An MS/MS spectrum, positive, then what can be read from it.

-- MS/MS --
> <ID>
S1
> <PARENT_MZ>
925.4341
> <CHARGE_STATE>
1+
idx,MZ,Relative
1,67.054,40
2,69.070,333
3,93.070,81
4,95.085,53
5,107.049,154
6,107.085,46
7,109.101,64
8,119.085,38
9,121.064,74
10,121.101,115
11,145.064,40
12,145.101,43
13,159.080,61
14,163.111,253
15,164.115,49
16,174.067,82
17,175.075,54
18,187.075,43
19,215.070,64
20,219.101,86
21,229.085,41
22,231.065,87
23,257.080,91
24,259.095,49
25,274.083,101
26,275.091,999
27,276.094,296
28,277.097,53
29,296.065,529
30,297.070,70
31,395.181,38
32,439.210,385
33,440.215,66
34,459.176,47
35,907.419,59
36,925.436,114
Low-mass fragments fit 163.111 C11H15O+, 121.101 C9H13+, 121.064 C8H9O+, 109.101 C8H13+, 107.049 C7H7O+, 95.085 C7H11+, 93.070 C7H9+, 69.070 C5H9+. No confident formula. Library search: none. RT = 7.2 min

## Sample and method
Organism listed for the study: Alternaria
Acquired on: Q Exactive
Preparation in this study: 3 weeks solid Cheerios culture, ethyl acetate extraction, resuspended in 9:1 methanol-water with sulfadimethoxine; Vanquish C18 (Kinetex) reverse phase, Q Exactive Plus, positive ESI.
Extract: ethyl acetate
Method: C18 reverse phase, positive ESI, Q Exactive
Data set: Chemical and Genetic Fungal Diversity
